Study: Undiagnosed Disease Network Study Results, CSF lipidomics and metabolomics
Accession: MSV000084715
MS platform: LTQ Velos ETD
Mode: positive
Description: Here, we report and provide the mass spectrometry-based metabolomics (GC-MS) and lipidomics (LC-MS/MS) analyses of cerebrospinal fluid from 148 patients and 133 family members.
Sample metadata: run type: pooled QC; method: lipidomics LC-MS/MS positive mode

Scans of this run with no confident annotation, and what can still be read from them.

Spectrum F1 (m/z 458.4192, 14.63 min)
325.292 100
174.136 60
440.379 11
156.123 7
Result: Ion formula probably C27H56NO4+. This scan alone may not settle the call. Much of the strong signal is not assigned to this ion.

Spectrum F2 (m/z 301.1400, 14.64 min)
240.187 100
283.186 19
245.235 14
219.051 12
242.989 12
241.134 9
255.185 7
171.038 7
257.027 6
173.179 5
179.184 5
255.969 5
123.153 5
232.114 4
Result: Ion formula probably C16H22NaO4+. This scan alone may not settle the call.

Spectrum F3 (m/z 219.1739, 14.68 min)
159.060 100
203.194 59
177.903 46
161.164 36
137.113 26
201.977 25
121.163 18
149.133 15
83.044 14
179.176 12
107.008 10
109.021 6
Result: Ion formula probably C15H23O+. This scan alone may not settle the call. Much of the strong signal is not assigned to this ion.

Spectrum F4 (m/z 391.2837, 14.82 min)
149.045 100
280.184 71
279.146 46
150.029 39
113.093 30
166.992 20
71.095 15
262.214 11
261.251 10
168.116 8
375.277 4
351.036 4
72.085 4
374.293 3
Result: Ion formula probably C24H39O4+. This scan alone may not settle the call. Much of the strong signal is not assigned to this ion.

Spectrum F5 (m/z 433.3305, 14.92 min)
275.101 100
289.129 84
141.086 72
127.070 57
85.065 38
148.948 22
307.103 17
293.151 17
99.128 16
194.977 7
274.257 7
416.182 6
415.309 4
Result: Ion formula probably C27H45O4+. This scan alone may not settle the call. Much of the strong signal is not assigned to this ion.

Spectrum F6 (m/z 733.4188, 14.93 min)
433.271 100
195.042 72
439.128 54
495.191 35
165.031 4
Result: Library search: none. Candidate ion formulas, none certain: C39H67KO8P+ (score 0.09, explains 100%).

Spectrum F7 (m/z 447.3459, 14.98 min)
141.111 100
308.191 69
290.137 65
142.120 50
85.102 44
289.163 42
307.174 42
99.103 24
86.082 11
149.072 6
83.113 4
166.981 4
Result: Ion formula probably C28H47O4+. This scan alone may not settle the call. Much of the strong signal is not assigned to this ion.

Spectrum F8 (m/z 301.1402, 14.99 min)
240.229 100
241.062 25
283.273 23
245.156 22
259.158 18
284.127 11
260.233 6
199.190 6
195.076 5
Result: Ion formula probably C16H22NaO4+. This scan alone may not settle the call.

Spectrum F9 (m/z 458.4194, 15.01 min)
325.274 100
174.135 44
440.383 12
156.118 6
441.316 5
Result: Ion formula probably C27H56NO4+. This scan alone may not settle the call. Much of the strong signal is not assigned to this ion.

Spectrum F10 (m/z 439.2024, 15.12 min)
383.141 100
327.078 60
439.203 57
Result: Ion C26H32O4P+, likely [M+H]+ of C26H31O4P; structure open.
Ranked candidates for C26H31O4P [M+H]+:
  bis(4-tert-butylphenyl) phenyl phosphate, CC(C)(C)c1ccc(OP(=O)(Oc2ccccc2)Oc2ccc(C(C)(C)C)cc2)cc1, p=22%
  bis(2-tert-butylphenyl) phenyl phosphate, CC(C)(C)c1ccccc1OP(=O)(Oc1ccccc1)Oc1ccccc1C(C)(C)C, p=6%
  none of these, p=72%
Peak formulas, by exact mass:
  439.203 C26H32O4P+ (precursor)
  383.141 C22H24O4P+ loss of C4H8
  327.078 C18H16O4P+

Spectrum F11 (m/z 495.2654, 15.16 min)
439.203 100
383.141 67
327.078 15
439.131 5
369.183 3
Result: [M+H]+ of C30H39O4P; best candidate, uncertain: tris(4-tert-butylphenyl) phosphate, CC(C)(C)c1ccc(OP(=O)(Oc2ccc(C(C)(C)C)cc2)Oc2ccc(C(C)(C)C)cc2)cc1.
Ranked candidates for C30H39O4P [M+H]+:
  tris(4-tert-butylphenyl) phosphate, CC(C)(C)c1ccc(OP(=O)(Oc2ccc(C(C)(C)C)cc2)Oc2ccc(C(C)(C)C)cc2)cc1, p=52%
  Tris(tert-butylphenyl) phosphate, CC(C)(C)c1ccccc1OP(=O)(Oc1ccccc1C(C)(C)C)Oc1ccccc1C(C)(C)C, p=9%
  tris[4-(2-methylpropyl)phenyl] phosphate, CC(C)Cc1ccc(OP(=O)(Oc2ccc(CC(C)C)cc2)Oc2ccc(CC(C)C)cc2)cc1, p=6%
  none of these, p=33%
Peak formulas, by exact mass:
  439.203 C26H32O4P+ loss of C4H8
  383.141 C22H24O4P+
  327.078 C18H16O4P+

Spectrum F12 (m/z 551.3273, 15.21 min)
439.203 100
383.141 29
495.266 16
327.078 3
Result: [M+H]+ of C34H47O4P; best candidate, uncertain: bis(2,4-ditert-butylphenyl) phenyl phosphate, CC(C)(C)c1ccc(OP(=O)(Oc2ccccc2)Oc2ccc(C(C)(C)C)cc2C(C)(C)C)c(C(C)(C)C)c1. Likely class: Organic phosphoric acids and derivatives.
Ranked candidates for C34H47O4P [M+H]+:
  bis(2,4-ditert-butylphenyl) phenyl phosphate, CC(C)(C)c1ccc(OP(=O)(Oc2ccccc2)Oc2ccc(C(C)(C)C)cc2C(C)(C)C)c(C(C)(C)C)c1, p=55%
  none of these, p=45%
Peak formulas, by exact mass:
  495.266 C30H40O4P+ loss of C4H8
  439.203 C26H32O4P+
  383.141 C22H24O4P+

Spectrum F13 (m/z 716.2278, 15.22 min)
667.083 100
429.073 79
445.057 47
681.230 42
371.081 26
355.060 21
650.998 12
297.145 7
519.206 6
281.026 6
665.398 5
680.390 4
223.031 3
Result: Reads as siloxane background ion. This scan alone may not settle the call.

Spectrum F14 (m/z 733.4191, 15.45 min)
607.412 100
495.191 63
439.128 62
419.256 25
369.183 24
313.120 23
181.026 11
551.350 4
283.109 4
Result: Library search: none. Candidate ion formulas, none certain: C37H67O10P2+ (score 0.37, explains 100%); C42H63NaO7P+ (score 0.08, explains 100%).

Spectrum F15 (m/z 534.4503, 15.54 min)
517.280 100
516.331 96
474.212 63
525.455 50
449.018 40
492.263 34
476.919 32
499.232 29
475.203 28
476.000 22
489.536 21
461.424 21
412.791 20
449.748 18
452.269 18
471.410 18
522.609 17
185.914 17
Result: Ion formula probably C33H60NO4+. This scan alone may not settle the call. Much of the strong signal is not assigned to this ion.
